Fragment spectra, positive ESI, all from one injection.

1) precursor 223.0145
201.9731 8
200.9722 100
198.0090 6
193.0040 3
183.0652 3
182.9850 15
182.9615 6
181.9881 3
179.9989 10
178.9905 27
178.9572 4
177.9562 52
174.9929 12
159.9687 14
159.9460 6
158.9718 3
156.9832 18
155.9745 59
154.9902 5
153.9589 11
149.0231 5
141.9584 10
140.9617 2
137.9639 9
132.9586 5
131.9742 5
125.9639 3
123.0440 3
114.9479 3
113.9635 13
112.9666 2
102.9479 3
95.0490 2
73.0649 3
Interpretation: Reads as inorganic or metal-containing ion. Confidence 0.80. RT = 9.0 min

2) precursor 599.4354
581.3290 2
233.1742 3
230.2475 36
227.1272 5 C12H19O4+
213.1122 3
189.1119 4
175.1324 9 C9H19O3+
167.1066 2
125.0958 5 C8H13O+
123.0802 2
117.0908 31 C6H13O2+
115.0755 4 C6H11O2+
109.1010 2
107.0853 3
99.0804 4
99.0440 3
97.1010 3
97.0648 2
95.0853 3
93.0697 2
83.0855 3
81.0697 3
59.0493 100 C3H7O+
58.0654 4
57.0337 7 C3H5O+
55.0545 2
Interpretation: Tentatively PPG (10), CC(O)COC(C)COC(C)COC(C)COC(C)COC(C)COC(C)COC(C)COC(C)COC(C)CO (C30H62O11, [M+H]+). Class: Organooxygen compounds. Confidence 0.56. RT = 5.5 min.
Chance of each structure for C30H62O11 [M+H]+: PPG (10), CC(O)COC(C)COC(C)COC(C)COC(C)COC(C)COC(C)COC(C)COC(C)COC(C)CO 56%; something else 44%

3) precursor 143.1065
143.1066 62 C8H15O2+ precursor
132.9760 8
126.0550 23
125.0959 37 C8H13O+ (H2O lost)
125.0596 21
125.0232 84
117.9795 10
116.9718 41
115.0389 27
114.9658 10
107.0854 29 C8H11+ (2 H2O lost)
98.0599 15
97.1011 41 C7H13+ (CH2O2 lost)
97.0648 41 C6H9O+ (C2H6O lost)
97.0283 42
87.0440 15 C4H7O2+ (C4H8 lost)
85.0646 26 C5H9O+ (C3H6O lost)
85.0283 100 C4H5O2+ (C4H10 lost)
84.0444 10
83.0854 40 C6H11+ (C2H4O2 lost)
83.0490 37 C5H7O+ (C3H8O lost)
83.0130 13
81.0699 16 C6H9+ (C2H6O2 lost)
79.0542 20 C6H7+ (C2H8O2 lost)
73.0648 8 C4H9O+ (C4H6O lost)
73.0284 31 C3H5O2+ (C5H10 lost)
72.0807 11
71.0491 46 C4H7O+ (C4H8O lost)
69.0699 42 C5H9+ (C3H6O2 lost)
69.0335 50 C4H5O+ (C4H10O lost)
60.0447 25
59.0493 16 C3H7O+ (C5H8O lost)
57.0702 15 C4H9+ (C4H6O2 lost)
57.0337 19 C3H5O+ (C5H10O lost)
55.0545 54 C4H7+ (C4H8O2 lost)
55.0182 16 C3H3O+ (C5H12O lost)
Interpretation: Likely formula C8H14O2 ([M+H]+, ion C8H15O2+). Confidence 0.76. RT = 0.1 min

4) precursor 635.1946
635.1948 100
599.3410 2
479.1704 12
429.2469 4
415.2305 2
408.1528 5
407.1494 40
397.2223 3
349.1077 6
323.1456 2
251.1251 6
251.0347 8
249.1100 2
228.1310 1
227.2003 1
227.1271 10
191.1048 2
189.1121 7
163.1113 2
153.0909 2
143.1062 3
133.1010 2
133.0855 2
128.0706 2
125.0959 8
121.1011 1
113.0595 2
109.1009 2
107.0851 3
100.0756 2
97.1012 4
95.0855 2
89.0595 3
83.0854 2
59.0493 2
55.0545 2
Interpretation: Low-mass fragments fit 143.1062 C8H15O2+, 128.0706 C6H10NO2+, 125.0959 C8H13O+, 113.0595 C6H9O2+, 109.1009 C8H13+, 107.0851 C8H11+, 97.1012 C7H13+, 95.0855 C7H11+, 89.0595 C4H9O2+, 83.0854 C6H11+, 55.0545 C4H7+. No confident formula. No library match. RT = 6.3 min

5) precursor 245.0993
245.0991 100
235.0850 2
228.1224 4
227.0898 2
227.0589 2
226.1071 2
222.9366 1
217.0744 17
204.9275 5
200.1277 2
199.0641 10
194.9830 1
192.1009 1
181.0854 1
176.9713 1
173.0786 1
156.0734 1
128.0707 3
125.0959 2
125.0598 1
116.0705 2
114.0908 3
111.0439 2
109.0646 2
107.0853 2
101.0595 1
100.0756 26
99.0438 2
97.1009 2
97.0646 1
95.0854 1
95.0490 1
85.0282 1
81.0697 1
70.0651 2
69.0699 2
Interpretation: Low-mass fragments fit 128.0707 C6H10NO2+, 116.0705 C5H10NO2+, 114.0908 C6H12NO+, 109.0646 C7H9O+, 107.0853 C8H11+, 101.0595 C5H9O2+, 100.0756 C5H10NO+, 95.0854 C7H11+, 95.0490 C6H7O+, 81.0697 C6H9+, 70.0651 C4H8N+, 69.0699 C5H9+. No confident formula. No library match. RT = 0.8 min

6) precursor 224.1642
224.1641 100 C13H22NO2+ precursor
208.1330 2
201.0598 11
201.0233 15
200.9720 6
199.0444 6
182.9850 3
178.0862 6
178.0718 3
177.9561 4
172.9921 9
171.0128 5
165.0544 3
159.9689 31
155.9744 4
144.9972 2
144.9609 11
142.9816 4
141.9584 18
132.1018 25 C6H14NO2+ (C7H8 lost)
131.9741 9
120.0807 2
116.9659 5
113.9636 18
101.0596 2
98.0963 60 C6H12N+
96.0806 5 C6H10N+
95.0490 2
92.0574 4
91.0541 50 C7H7+
89.0596 5
87.0440 3 C4H7O2+
81.0697 3 C6H9+
73.0283 3 C3H5O2+
72.9371 4
72.0807 24 C4H10N+
Interpretation: Tentative composition C13H22NO2+. Confidence 0.63. RT = 0.5 min

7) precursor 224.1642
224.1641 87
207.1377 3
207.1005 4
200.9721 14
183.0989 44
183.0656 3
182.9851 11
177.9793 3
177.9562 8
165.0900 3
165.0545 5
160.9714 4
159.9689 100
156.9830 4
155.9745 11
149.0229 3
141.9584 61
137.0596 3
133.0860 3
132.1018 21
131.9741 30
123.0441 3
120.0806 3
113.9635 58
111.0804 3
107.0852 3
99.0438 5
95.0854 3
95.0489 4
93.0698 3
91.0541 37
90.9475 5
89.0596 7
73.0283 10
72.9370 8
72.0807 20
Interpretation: Tentative composition C13H22NO2+. Much of the strong signal is not assigned to this ion. RT = 0.9 min

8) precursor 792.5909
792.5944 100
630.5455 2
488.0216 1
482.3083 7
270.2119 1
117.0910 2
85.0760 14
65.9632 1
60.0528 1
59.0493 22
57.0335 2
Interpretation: Low-mass fragments fit 117.0910 C6H13O2+, 85.0760 C4H9N2+, 59.0493 C3H7O+, 57.0335 C3H5O+. No confident formula. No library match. RT = 10.5 min

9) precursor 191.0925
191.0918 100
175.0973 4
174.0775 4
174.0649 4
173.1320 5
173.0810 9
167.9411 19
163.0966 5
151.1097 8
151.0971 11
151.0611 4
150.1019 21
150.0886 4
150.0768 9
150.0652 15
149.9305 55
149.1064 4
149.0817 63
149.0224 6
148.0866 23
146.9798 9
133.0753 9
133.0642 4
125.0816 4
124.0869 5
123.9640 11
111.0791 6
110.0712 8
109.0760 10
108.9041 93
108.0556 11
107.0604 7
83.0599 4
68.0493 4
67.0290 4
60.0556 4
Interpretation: Composition C9H11N4O+; not identified further. RT = 12.0 min

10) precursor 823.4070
823.4059 100 C40H64NaO16+ precursor
623.2993 1
423.1969 1
291.2323 1
221.1375 1
177.1120 4 C8H17O4+
145.0494 3 C6H9O4+
135.0904 1
134.0889 2
133.0858 11 C6H13O3+
131.0703 1 C6H11O3+
130.0861 2
125.0961 1
117.0907 2 C6H13O2+
97.1008 1
91.0639 1
90.0630 4
89.0596 24 C4H9O2+
87.0439 5 C4H7O2+
85.1011 4 C6H13+
73.0648 2 C4H9O+
73.0282 1 C3H5O2+
72.0888 1
71.0855 6 C5H11+
58.0735 1
Interpretation: Tentative composition C40H64NaO16+. Confidence 0.64. RT = 7.2 min

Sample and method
Source given for the study: built environment
MS platform: Q Exactive
Sample: surface location: floor_lab; material: cloth surface swab; setting: research building; extract: 50% ethanol; method: C18 positive ESI Q Exactive Plus
Project: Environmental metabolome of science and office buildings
